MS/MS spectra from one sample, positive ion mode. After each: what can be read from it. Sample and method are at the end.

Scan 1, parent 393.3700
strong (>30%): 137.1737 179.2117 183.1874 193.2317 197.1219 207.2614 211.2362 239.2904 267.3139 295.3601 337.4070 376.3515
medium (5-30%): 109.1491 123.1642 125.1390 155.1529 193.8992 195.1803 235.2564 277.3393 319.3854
Ion formula probably C26H49O2+. This scan alone may not settle the call. Some main peaks are unassigned, so the spectrum may be mixed. Eluted at 2754 s.

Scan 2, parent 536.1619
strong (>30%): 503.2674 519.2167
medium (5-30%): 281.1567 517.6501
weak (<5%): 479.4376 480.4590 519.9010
Reads as siloxane background ion. This scan alone may not settle the call. Confidence 0.93. Eluted at 2872 s.

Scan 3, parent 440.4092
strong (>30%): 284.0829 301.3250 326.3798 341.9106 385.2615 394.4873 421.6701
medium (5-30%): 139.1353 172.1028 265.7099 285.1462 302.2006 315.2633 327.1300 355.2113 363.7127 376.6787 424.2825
Ion formula C27H54NO3+; adduct and structure open. This scan alone may not settle the call. Some main peaks are unassigned, so the spectrum may be mixed. Eluted at 2725 s.

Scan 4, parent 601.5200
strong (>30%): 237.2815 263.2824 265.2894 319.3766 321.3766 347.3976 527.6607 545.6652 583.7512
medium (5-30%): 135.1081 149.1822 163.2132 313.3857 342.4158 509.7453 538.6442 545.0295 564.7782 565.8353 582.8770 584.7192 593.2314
Ion formula probably C39H69O4+. This scan alone may not settle the call. Eluted at 2831 s.

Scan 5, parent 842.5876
strong (>30%): 184.0731 [C5H15NO4P+]
medium (5-30%): 264.2685 [C18H34N+] 282.2785 [C18H36NO+] 339.2895 [C21H39O3+] 361.2753 [C23H37O3+] 463.2220 [C25H36O6P+] 486.2071
weak (<5%): 122.8697 152.8298 215.7678 239.7418 252.2704 260.1626 464.2213 541.6906 607.9582 726.6822 739.0029 784.7870
Ion formula probably C46H85NO10P+. This scan alone may not settle the call. Confidence 0.66. Eluted at 2844 s.

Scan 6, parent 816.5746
strong (>30%): 184.0732 [C5H15NO4P+]
medium (5-30%): 124.9379 185.0771 264.2688 [C18H34N+] 437.2071 [C23H34O6P+] 485.2028 486.2052
weak (<5%): 95.0859 121.1023 125.0001 [C2H6O4P+] 161.0187 197.2295 198.9742 217.1270 313.2709 354.8809 361.2745 432.2145 456.2184 472.3198 504.2114 681.4866
Probably PS 38:2, C44H82NO10P, as [M+H]+. Confidence 0.89. Eluted at 2728 s.

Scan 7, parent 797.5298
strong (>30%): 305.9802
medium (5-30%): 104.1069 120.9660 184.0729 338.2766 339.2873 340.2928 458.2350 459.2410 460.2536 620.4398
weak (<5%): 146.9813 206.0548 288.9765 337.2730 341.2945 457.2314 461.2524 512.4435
Ion formula probably C44H78O10P+. Another ion of the same compound would help confirm this. Some main peaks are unassigned, so the spectrum may be mixed. Eluted at 2775 s.

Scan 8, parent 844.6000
strong (>30%): 184.0731 [C5H15NO4P+]
medium (5-30%): 264.2684 [C18H34N+] 283.2650 478.8698 659.5882 785.1896
weak (<5%): 102.0157 112.9220 166.1317 252.2678 [C17H34N+] 255.2336 302.0250 317.7740 360.2682 419.8546 471.0227 491.2210 569.4315 575.4943 597.5550 786.1841 822.3674
Probably PS 40:2, C46H86NO10P, as [M+H]+. This scan alone may not settle the call. Confidence 0.84. Eluted at 2812 s.

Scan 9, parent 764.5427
strong (>30%): 184.0731 [C5H15NO4P+]
medium (5-30%): 91.0542 [C7H7+] 93.0698 [C7H9+] 95.0855 [C7H11+] 105.0700 [C8H9+] 107.0855 [C8H11+] 109.1015 [C8H13+] 119.0851 [C9H11+] 121.1014 [C9H13+] 135.1161 [C10H15+] 147.0796 [C10H11O+] 155.0103 [C3H8O5P+] 157.1333 185.0758 186.0776 211.0361 [C6H12O6P+] 278.1543 [C19H20NO+] 339.2890 [C21H39O3+] 375.2531 [C23H35O4+] 390.2753 [C20H41NO4P+] 526.4000 [C30H57NO4P+] 623.5005 [C34H72O7P+ (C6H7NO3 lost)]
Ion formula probably C40H79NO10P+. This scan alone may not settle the call. Confidence 0.73. Eluted at 2838 s.

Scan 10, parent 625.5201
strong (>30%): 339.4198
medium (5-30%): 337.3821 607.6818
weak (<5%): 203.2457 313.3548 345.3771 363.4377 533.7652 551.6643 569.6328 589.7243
Ion formula C41H69O4+; adduct and structure open. This scan alone may not settle the call. Some main peaks are unassigned, so the spectrum may be mixed. Eluted at 2828 s.

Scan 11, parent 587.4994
strong (>30%): 93.0698 [C7H9+] 95.0856 [C7H11+] 107.0855 [C8H11+] 109.1012 [C8H13+] 121.1011 [C9H13+] 313.2735 [C19H37O3+] 587.5038 [precursor]
medium (5-30%): 91.0545 [C7H7+] 97.0648 [C6H9O+] 97.1012 [C7H13+] 119.0859 [C9H11+] 123.0804 [C8H11O+] 123.1168 [C9H15+] 131.0854 [C10H11+] 133.1015 [C10H13+] 135.1166 [C10H15+] 159.1169 [C12H15+] 191.1794 [C14H23+] 239.2370 [C16H31O+] 299.2582 [C18H35O3+] 327.2898 [C20H39O3+] 367.2832 [C22H39O4+]
Ion formula probably C38H67O4+. Eluted at 2859 s.

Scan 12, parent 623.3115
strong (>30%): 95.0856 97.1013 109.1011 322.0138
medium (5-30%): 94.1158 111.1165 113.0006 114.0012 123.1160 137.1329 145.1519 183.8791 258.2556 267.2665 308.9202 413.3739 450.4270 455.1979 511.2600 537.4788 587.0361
Small ions: 137.1329 C10H17+, 123.1160 C9H15+, 111.1165 C8H15+, 109.1011 C8H13+, 97.1013 C7H13+, 95.0856 C7H11+. Eluted at 2845 s.

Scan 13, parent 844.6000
strong (>30%): 184.0732 [C5H15NO4P+]
medium (5-30%): 95.0855 [C7H11+] 124.9381 171.1375 [C10H19O2+] 227.2002 [C14H27O2+] 228.2044 255.2317 [C16H31O2+] 256.2363 309.2793 [C20H37O2+] 339.2895 [C21H39O3+] 363.2899 [C23H39O3+] 481.2272 482.2246
weak (<5%): 109.1009 [C8H13+] 149.9785 159.1297 190.2287 406.3066 [C21H45NO4P+] 498.4904 [C31H64NO3+] 625.5428 653.6275 821.8362
Ion formula probably C46H87NO10P+. Confidence 0.51. Eluted at 2749 s.

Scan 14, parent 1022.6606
strong (>30%): 264.2687 [C18H34N+] 1022.6473
medium (5-30%): 118.0602 144.1776 252.2666 288.8970 518.4908 [C34H64NO2+] 860.5953 [C42H86NO16+ (C10H10O2 lost)]
weak (<5%): 143.0126 231.0451 249.2327 315.0316 487.9817 613.6410
[M+H]+ of C52H95NO18; a weak lead is iGb3Cer d18:1/16:1, CCCCCCC=CCCCCCCCC(=O)NC(COC1OC(CO)C(OC2OC(CO)C(O)C(OC3OC(CO)C(O)C(O)C3O)C2O)C(O)C1O)C(O)C=CCCCCCCCCCCCCC or something close to it. Likely class: Sphingolipids. Confidence 0.51. Eluted at 2846 s.
Chance of each structure for C52H95NO18 [M+H]+: CCCCCCC=CCCCCCCCC(=O)NC(COC1OC(CO)C(OC2OC(CO)C(OC3OC(CO)C(O)C(O)C3O)C(O)C2O)C(O)C1O)C(O)C=CCCCCCCCCCCCCC, p=0.11; CCCCCCCC=CCCCCCCCC(=O)NC(COC1OC(CO)C(OC2OC(CO)C(OC3OC(CO)C(O)C(O)C3O)C(O)C2O)C(O)C1O)C(O)C=CCCCCCCCCCCCC, p=0.09; CCCCC=CCCCCCCCC(=O)NC(COC1OC(CO)C(OC2OC(CO)C(OC3OC(CO)C(O)C(O)C3O)C(O)C2O)C(O)C1O)C(O)C=CCCCCCCCCCCCCCCC, p=0.06; iGb3Cer d18:1/16:1, CCCCCCC=CCCCCCCCC(=O)NC(COC1OC(CO)C(OC2OC(CO)C(O)C(OC3OC(CO)C(O)C(O)C3O)C2O)C(O)C1O)C(O)C=CCCCCCCCCCCCCC, p=0.05; CCCC=CCCCCCCCC(=O)NC(COC1OC(CO)C(OC2OC(CO)C(OC3OC(CO)C(O)C(O)C3O)C(O)C2O)C(O)C1O)C(O)C=CCCCCCCCCCCCCCCCC, p=0.05; other, p=0.64

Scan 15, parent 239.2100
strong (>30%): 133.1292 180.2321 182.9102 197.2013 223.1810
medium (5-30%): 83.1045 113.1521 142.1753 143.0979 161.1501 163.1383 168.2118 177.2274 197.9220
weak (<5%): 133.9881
Ion formula C14H27N2O+; adduct and structure open. This scan alone may not settle the call. Eluted at 2824 s.

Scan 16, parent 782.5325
strong (>30%): 184.0732 [C5H15NO4P+] 207.9978
medium (5-30%): 120.9661 146.9816 339.2894 [C21H39O3+] 517.3861 [C32H53O5+] 575.5026 [C37H67O4+] 597.4852 641.5132 [C41H69O5+ (C2H8NO4P lost)]
weak (<5%): 95.0856 109.1013 110.0213 121.1009 123.1170 135.1166 141.1272 265.2517 465.3580 479.4089 514.4570 599.5024 638.4513
Ion formula probably C43H77NO9P+. Likely class: Glycerophospholipids. Confidence 0.56. Eluted at 2803 s.

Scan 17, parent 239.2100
strong (>30%): 139.1117 [C9H15O+ (C5H12N2 lost)] 182.1537 [C11H20NO+ (C3H7N lost)] 196.1694 [C12H22NO+ (C2H5N lost)] 222.1849 [C14H24NO+ (NH3 lost)] 239.2115 [precursor]
medium (5-30%): 98.0965 [C6H12N+ (C8H15NO lost)] 124.1121 [C8H14N+ (C6H13NO lost)] 125.0961 [C8H13O+ (C6H14N2 lost)] 126.1277 [C8H16N+ (C6H11NO lost)] 127.1311 138.1277 [C9H16N+ (C5H11NO lost)] 164.1433 [C11H18N+ (C3H9NO lost)] 165.1273 [C11H17O+ (C3H10N2 lost)] 178.1589 [C12H20N+ (C2H7NO lost)] 221.2010 [C14H25N2+ (H2O lost)]
weak (<5%): 95.0855 116.9682 121.1011 139.1228 [C8H15N2+ (C6H12O lost)] 140.1263 156.1379 179.1435
C14H27N2O+; most likely C14H26N2O as [M+H]+. No structure assigned. Confidence 0.71. Eluted at 2761 s.

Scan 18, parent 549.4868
strong (>30%): 95.0856 [C7H11+] 109.1012 [C8H13+] 121.1011 [C9H13+] 313.2734 [C19H37O3+] 549.4868 [precursor]
medium (5-30%): 93.0701 [C7H9+] 97.1012 [C7H13+] 107.0853 [C8H11+] 111.0804 [C7H11O+] 111.1168 [C8H15+] 123.1168 [C9H15+] 135.1167 [C10H15+] 137.1324 [C10H17+] 149.1322 [C11H17+] 219.2105 [C16H27+] 237.2209 [C16H29O+] 239.2364 [C16H31O+] 437.2234 493.2852
weak (<5%): 125.0960 [C8H13O+] 125.1323 [C9H17+] 265.2529 [C18H33O+]
C35H65O4+; most likely C35H66O5 as [M+H-H2O]+. No structure assigned. Likely class: Glycerolipids. Confidence 0.90. Eluted at 2769 s.

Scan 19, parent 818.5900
strong (>30%): 184.0733 [C5H15NO4P+] 337.2742 [C21H37O3+] 339.2893 [C21H39O3+]
medium (5-30%): 95.0855 [C7H11+] 121.1010 [C9H13+] 461.2032 462.2093 463.2183 464.2229 479.2129 480.2153 481.2282 482.2319
weak (<5%): 106.9517 109.1013 [C8H13+] 127.1246 214.9964 269.8712 311.2536 320.9671 352.4230 554.1304
Ion formula probably C44H85NO10P+. Confidence 0.70. Eluted at 2748 s.

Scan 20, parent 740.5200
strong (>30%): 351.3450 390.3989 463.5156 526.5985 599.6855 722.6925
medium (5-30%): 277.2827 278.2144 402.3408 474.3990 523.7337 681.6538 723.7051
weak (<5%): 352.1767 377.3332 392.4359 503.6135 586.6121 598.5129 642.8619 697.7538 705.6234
Ion formula probably C41H75NO8P+. Some main peaks are unassigned, so the spectrum may be mixed. Eluted at 2724 s.

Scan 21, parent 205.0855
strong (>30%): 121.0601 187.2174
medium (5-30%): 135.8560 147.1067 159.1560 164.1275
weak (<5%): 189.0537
Ion formula probably C12H13O3+. Some main peaks are unassigned, so the spectrum may be mixed. Eluted at 2733 s.

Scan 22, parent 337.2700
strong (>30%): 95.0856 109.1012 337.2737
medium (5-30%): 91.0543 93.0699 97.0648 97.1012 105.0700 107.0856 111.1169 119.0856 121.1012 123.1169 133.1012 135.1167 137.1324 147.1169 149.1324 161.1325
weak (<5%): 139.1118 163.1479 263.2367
Formula candidates: C19H38NaO3+ 0.09. Small ions: 137.1324 C10H17+, 135.1167 C10H15+, 133.1012 C10H13+, 123.1169 C9H15+, 121.1012 C9H13+, 119.0856 C9H11+, 111.1169 C8H15+, 109.1012 C8H13+, 107.0856 C8H11+, 105.0700 C8H9+, 97.1012 C7H13+, 95.0856 C7H11+, 93.0699 C7H9+, 91.0543 C7H7+. Possible markers: 91.0543 (benzyl or tropylium). Eluted at 2745 s.

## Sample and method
Source: Homo sapiens
Acquired on: LTQ Orbitrap Velos
Study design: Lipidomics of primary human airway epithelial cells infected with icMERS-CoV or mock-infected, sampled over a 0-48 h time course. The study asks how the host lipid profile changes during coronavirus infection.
Treatment: icMERS-CoV infection
Time: 12 h
Material: primary human airway epithelial cells
Method: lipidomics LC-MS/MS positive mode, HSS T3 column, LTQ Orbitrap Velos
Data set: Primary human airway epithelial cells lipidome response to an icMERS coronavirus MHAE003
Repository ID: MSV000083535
